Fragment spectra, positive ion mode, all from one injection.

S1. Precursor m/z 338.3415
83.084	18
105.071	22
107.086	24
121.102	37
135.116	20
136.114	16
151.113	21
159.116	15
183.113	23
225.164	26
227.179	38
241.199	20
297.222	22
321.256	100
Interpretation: Ion formula C22H44NO+; adduct and structure open. This scan alone may not settle the call. Some main peaks are unassigned, so the spectrum may be mixed. RT = 6.0 min

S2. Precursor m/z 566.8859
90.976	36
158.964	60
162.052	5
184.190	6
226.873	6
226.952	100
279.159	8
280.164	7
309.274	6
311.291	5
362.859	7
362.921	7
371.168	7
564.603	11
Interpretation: Likely inorganic or metal-containing ion. RT = 7.0 min

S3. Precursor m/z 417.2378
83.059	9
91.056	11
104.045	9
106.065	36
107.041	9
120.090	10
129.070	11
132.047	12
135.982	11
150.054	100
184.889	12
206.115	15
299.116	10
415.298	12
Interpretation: Fragments: 129.070 C10H9+, 106.065 C7H8N+, 83.059 C4H7N2+. Tentative composition C23H33N2O5+. RT = 6.6 min

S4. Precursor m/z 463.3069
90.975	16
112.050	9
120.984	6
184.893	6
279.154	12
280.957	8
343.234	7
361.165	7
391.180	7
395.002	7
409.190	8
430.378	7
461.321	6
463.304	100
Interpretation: Small ions: 112.050 C4H6N3O+. RT = 6.6 min

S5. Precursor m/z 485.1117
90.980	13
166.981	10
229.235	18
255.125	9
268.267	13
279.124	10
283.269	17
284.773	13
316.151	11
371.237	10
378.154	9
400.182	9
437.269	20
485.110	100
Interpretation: Tentative composition C23H21F3N2NaO3S+. Another ion of the same compound would help confirm this. RT = 6.8 min

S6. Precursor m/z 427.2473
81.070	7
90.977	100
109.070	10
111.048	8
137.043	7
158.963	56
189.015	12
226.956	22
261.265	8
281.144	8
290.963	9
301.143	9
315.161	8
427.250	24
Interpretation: Tentative composition C24H36NaO5+. This scan alone may not settle the call. Some main peaks are unassigned, so the spectrum may be mixed. RT = 6.9 min

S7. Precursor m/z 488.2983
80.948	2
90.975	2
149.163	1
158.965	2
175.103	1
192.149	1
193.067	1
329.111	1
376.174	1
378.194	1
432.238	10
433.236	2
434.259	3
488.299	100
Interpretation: Tentative composition C26H43NNaO6+. This scan alone may not settle the call. RT = 6.9 min

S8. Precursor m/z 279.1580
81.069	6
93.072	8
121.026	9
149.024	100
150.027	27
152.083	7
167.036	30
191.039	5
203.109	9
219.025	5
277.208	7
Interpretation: Peaks explained: 149.024 C8H5O3+, 81.069 C6H9+. Likely formula C16H22O4 ([M+H]+, ion C16H23O4+). Likely class: Benzene and substituted derivatives. RT = 6.5 min.
Chance of each structure for C16H22O4 [M+H]+: 0.30 Diisobutyl phthalate, CC(C)COC(=O)c1ccccc1C(=O)OCC(C)C; 0.06 Dibutyl phthalate, CCCCOC(=O)c1ccccc1C(=O)OCCCC; 0.05 di-sec-butyl phthalate, CCC(C)OC(=O)c1ccccc1C(=O)OC(C)CC; 0.59 none of these

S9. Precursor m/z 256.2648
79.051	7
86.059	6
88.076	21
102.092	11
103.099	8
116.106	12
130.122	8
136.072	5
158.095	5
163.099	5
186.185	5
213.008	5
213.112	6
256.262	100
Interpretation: Peaks explained: 186.185 C11H24NO+, 130.122 C7H16NO+, 102.092 C5H12NO+, 88.076 C4H10NO+. Tentative composition C16H34NO+. RT = 6.9 min

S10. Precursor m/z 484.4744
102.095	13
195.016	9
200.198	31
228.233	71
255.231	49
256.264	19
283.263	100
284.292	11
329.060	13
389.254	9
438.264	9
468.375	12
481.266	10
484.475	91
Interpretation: Ion formula C30H62NO3+; adduct and structure open. This scan alone may not settle the call. RT = 6.6 min

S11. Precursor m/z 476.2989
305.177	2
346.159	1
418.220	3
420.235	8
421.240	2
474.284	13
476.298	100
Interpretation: Neutral losses: C4H8 to 420.235. Tentative composition C25H43NNaO6+. This scan alone may not settle the call. RT = 6.8 min

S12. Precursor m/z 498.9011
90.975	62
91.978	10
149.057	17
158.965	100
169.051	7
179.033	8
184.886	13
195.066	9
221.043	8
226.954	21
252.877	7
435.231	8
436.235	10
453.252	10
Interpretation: Likely inorganic or metal-containing ion. This scan alone may not settle the call. RT = 7.0 min

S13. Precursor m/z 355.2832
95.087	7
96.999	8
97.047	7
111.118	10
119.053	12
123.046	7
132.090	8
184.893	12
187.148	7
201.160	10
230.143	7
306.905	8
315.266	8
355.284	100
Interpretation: Tentative composition C21H39O4+. This scan alone may not settle the call. RT = 6.7 min

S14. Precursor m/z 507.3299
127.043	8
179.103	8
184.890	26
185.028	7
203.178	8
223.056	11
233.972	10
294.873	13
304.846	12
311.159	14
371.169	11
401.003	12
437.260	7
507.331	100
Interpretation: Tentative composition C29H47O7+. This scan alone may not settle the call. RT = 6.6 min

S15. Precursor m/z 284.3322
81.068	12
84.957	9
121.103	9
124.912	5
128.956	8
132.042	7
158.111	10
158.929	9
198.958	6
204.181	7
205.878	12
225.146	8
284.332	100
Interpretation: Tentative composition C19H42N+. This scan alone may not settle the call. RT = 6.1 min

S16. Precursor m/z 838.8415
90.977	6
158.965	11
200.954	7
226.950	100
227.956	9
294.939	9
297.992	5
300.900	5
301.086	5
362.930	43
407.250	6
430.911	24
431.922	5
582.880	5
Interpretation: Reads as salt cluster ion (C12H12O24Na13+). RT = 7.0 min

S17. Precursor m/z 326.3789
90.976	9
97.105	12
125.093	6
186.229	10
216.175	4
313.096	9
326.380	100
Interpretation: Ion formula C22H48N+; adduct and structure open. This scan alone may not settle the call. RT = 6.3 min

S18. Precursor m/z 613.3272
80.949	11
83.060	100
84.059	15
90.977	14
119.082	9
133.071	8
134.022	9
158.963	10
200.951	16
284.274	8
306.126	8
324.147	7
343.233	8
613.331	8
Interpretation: Tentative composition C34H37N12+. This scan alone may not settle the call. RT = 6.9 min

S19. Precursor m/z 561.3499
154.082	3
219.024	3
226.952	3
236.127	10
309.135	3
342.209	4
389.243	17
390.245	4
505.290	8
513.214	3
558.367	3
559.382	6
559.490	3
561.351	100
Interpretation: Tentative composition C29H50N2NaO7+. This scan alone may not settle the call. RT = 6.8 min

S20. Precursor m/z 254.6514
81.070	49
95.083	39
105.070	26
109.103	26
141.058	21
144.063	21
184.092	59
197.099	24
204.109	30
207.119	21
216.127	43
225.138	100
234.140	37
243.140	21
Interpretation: No confident match or formula. RT = 6.0 min

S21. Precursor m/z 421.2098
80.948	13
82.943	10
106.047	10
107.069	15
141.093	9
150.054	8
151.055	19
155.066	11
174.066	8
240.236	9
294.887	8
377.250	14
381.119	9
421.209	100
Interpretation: Tentative composition C23H30N2NaO4+. This scan alone may not settle the call. RT = 6.6 min

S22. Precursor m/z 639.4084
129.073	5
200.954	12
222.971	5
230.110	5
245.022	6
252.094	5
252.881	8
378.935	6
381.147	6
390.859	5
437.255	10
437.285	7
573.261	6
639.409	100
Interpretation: Tentative composition C33H60NaO10+. RT = 6.6 min

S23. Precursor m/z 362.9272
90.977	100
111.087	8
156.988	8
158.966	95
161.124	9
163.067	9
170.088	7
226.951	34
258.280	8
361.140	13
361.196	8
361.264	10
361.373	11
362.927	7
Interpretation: Reads as salt cluster ion (C2H9O10SNa6+). RT = 6.9 min

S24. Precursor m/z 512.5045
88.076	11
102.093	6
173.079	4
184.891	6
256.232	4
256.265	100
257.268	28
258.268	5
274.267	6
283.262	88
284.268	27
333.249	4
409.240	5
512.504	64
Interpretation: Ion formula C32H66NO3+; adduct and structure open. This scan alone may not settle the call. RT = 6.7 min

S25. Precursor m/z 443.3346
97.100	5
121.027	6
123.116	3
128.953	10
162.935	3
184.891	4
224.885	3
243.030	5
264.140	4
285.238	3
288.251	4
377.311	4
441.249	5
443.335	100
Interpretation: Small ions: 123.116 C9H15+, 97.100 C7H13+. RT = 6.8 min

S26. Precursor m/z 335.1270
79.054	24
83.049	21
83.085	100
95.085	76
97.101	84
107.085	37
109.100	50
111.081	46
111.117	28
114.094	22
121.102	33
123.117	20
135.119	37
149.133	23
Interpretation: Small ions: 111.081 C7H11O+, 107.085 C8H11+, 97.101 C7H13+, 95.085 C7H11+, 83.085 C6H11+. Ranked ion formulas (unconfirmed): C16H20ClN4O2+ 0.23. RT = 6.5 min

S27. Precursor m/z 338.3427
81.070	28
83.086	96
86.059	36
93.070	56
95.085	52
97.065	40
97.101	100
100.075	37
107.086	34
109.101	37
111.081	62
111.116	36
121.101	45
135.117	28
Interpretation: Likely formula C22H43NO ([M+H]+, ion C22H44NO+). Likely class: Fatty Acyls. RT = 6.4 min

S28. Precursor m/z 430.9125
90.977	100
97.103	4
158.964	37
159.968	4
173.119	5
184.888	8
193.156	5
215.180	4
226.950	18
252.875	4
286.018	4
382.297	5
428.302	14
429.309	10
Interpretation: Likely inorganic or metal-containing ion. RT = 6.9 min

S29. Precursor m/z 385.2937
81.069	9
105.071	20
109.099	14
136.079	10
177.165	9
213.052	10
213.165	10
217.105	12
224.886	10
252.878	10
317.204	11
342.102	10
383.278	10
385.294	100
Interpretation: Likely siloxane background ion. This scan alone may not settle the call. RT = 6.6 min

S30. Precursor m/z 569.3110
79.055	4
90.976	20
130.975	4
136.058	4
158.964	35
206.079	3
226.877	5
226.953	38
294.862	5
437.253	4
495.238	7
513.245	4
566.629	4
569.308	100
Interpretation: Tentative composition C31H46NaO8+. This scan alone may not settle the call. RT = 6.9 min

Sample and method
Organism: Cutibacterium acnes
MS platform: maXis
Study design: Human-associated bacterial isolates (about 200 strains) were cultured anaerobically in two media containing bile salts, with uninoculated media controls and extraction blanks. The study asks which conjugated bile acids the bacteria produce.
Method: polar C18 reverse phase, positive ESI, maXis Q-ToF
Time: 72 h anaerobic incubation
Medium: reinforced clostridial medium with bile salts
Strain: Propionibacterium acnes HL025PA1
Material: bacterial culture
Extract: methanol
Study: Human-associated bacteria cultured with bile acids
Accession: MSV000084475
